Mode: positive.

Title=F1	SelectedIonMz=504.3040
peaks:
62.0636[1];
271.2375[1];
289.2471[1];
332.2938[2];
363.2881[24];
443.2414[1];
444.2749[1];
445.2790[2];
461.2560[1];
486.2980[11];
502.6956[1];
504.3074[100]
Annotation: Probably LPE 20:3, C25H46NO7P, as [M+H]+. Retention 101 s.

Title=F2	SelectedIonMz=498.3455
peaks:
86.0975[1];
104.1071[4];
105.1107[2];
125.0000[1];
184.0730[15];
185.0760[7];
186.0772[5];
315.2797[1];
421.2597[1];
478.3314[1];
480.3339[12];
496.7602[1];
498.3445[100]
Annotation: Losses from the precursor: H2O to 480.3339. Best ion formula, uncertain: C24H51NO7P+. The selected precursor is its M+2 isotope peak. Retention 104 s.

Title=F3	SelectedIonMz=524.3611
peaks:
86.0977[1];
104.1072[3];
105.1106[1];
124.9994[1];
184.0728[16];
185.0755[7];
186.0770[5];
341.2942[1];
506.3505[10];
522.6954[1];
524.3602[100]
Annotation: Losses from the precursor: H2O to 506.3505. The ion is C26H53NO7P+. The selected precursor is its M+2 isotope peak. Retention 104 s.

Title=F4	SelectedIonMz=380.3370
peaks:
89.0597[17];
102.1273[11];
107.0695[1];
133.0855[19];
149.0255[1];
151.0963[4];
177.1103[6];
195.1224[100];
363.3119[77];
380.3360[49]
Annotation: Losses from the precursor: NH3 to 363.3119. [M+NH4]+ of C20H42O5; probably 3,6,9,12-Tetraoxatetracosan-1-ol, CCCCCCCCCCCCOCCOCCOCCOCCO or a near isomer. Retention 105 s.
Possible structures for C20H42O5 [M+NH4]+ (probability): 3,6,9,12-Tetraoxatetracosan-1-ol, CCCCCCCCCCCCOCCOCCOCCOCCO: 0.79 | 2-[2-[2-[2-(3-methylundecoxy)ethoxy]ethoxy]ethoxy]ethanol, CCCCCCCCC(C)CCOCCOCCOCCOCCO: 0.04 | none of these: 0.17

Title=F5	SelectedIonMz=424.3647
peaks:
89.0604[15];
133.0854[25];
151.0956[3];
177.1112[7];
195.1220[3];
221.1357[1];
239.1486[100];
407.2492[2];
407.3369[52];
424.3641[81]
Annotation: Losses from the precursor: NH3 to 407.3369. [M+NH4]+ of C22H46O6; probably Laureth-5, CCCCCCCCCCCCOCCOCCOCCOCCOCCO or a near isomer. Retention 106 s.
Possible structures for C22H46O6 [M+NH4]+ (probability): Laureth-5, CCCCCCCCCCCCOCCOCCOCCOCCOCCO: 0.78 | CCCCCCCCCCC(C)OCCOCCOCCOCCOCCO: 0.04 | none of these: 0.18

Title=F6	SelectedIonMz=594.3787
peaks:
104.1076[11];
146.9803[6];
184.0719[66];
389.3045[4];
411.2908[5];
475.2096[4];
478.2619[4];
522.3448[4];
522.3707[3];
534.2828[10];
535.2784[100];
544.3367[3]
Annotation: The ion is C29H57NO9P+. Retention 107 s.

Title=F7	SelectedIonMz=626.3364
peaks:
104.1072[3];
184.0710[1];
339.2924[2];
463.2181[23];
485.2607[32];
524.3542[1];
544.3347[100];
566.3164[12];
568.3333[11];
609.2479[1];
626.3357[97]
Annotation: Losses from the precursor: C2H4O2 to 566.3164. Candidate ion formulas, none certain: C28H52NO14+ (93% of fragment height). Retention 107 s.

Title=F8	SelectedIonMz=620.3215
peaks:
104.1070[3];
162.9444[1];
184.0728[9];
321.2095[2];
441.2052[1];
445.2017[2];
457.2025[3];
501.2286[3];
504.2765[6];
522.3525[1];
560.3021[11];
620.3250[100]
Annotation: Losses from the precursor: C2H4O2 to 560.3021. Small ions: 104.1070 C5H14NO+. Candidate ion formulas, none certain: C36H46NO8+ (91% of fragment height). Retention 110 s.

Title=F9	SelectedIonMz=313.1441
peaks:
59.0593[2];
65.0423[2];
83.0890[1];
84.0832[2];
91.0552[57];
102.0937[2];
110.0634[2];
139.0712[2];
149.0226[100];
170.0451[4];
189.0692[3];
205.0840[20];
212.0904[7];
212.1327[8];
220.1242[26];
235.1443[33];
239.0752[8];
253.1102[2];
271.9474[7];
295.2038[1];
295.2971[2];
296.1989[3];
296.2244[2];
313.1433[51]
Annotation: [M+H]+ of C19H20O4; probably Benzyl butyl phthalate, CCCCOC(=O)c1ccccc1C(=O)OCc1ccccc1 or a near isomer. This scan alone may not settle the call. Retention 110 s.
Possible structures for C19H20O4 [M+H]+ (probability): Benzyl butyl phthalate, CCCCOC(=O)c1ccccc1C(=O)OCc1ccccc1: 0.73 | none of these: 0.27

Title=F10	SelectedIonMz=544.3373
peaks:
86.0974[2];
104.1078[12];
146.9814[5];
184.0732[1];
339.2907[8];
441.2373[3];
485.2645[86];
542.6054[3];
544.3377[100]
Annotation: Losses from the precursor: C3H9N to 485.2645. Probably LPC 20:4, C28H50NO7P, as [M+H]+. Retention 111 s.

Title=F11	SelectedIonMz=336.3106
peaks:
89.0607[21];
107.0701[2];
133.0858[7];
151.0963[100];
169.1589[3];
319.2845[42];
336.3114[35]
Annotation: Losses from the precursor: NH3 to 319.2845. [M+NH4]+ of C18H38O4; probably Triethylene Glycol Monododecyl Ether, CCCCCCCCCCCCOCCOCCOCCO or a near isomer. Likely class: Organooxygen compounds. Retention 113 s.
Possible structures for C18H38O4 [M+NH4]+ (probability): Triethylene Glycol Monododecyl Ether, CCCCCCCCCCCCOCCOCCOCCO: 0.80 | 2-[2-[2-(10-methylundecoxy)ethoxy]ethoxy]ethanol, CC(C)CCCCCCCCCOCCOCCOCCO: 0.03 | none of these: 0.17

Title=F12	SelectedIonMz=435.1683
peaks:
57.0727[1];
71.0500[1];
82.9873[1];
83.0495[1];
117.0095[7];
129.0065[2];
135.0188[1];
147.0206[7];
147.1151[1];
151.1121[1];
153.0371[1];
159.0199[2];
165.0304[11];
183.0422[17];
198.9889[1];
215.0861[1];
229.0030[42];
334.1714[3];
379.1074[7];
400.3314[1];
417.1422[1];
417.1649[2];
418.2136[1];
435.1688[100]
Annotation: Losses from the precursor: C4H8 to 379.1074. Ion C19H33O7P2+, likely [M+H]+ of C19H32O7P2; structure open. Retention 116 s.
Possible structures for C19H32O7P2 [M+H]+ (probability): CC(C)(C)c1ccc(OP2OCC(CO)(COP(O)O)CO2)c(C(C)(C)C)c1 (in silico): 0.17 | none of these: 0.83

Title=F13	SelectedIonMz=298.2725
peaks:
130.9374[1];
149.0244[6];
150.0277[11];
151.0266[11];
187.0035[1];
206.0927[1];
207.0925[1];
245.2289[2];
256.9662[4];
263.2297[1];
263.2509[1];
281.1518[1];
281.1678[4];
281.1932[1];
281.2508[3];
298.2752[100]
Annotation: The ion is C18H36NO2+. This scan alone may not settle the call. Retention 118 s.

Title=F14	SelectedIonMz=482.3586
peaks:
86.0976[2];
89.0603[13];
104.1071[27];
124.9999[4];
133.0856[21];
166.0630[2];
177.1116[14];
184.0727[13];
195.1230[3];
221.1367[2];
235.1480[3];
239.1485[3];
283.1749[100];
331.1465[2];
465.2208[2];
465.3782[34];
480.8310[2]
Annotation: Small ions: 104.1071 C5H14NO+, 89.0603 C4H9O2+. Retention 118 s.

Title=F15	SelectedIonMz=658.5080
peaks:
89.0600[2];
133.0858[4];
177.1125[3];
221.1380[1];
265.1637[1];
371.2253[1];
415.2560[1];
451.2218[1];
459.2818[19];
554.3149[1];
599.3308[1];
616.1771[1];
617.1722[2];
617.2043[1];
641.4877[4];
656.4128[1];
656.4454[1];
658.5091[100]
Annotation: Best ion formula, uncertain: C33H72NO11+. Retention 120 s.
Possible structures for C33H68O11 [M+NH4]+ (probability): CCCCCCCCCCCC(C)OCCOCCOCCOCCOCCOCCOCCOCCOCCOCCO: 0.28 | C13-Alcohol-10-ethoxylate, CCCCCCCCCCCCCOCCOCCOCCOCCOCCOCCOCCOCCOCCOCCO: 0.10 | none of these: 0.62

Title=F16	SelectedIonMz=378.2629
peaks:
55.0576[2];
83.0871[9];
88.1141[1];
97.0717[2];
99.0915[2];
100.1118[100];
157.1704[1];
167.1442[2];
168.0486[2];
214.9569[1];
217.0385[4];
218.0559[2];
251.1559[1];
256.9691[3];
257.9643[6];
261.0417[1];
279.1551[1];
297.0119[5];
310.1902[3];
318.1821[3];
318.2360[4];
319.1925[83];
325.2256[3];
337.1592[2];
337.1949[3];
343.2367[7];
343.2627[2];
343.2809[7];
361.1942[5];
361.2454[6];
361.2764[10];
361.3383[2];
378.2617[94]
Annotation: Best ion formula, uncertain: C22H36NO4+. This spectrum alone may not be enough to confirm it. Retention 121 s.

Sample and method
Source: Mus musculus
This injection: treatment: high-fat diet plus streptozotocin; time: 16 weeks of age; strain: C57BL/6; material: plasma
Dataset: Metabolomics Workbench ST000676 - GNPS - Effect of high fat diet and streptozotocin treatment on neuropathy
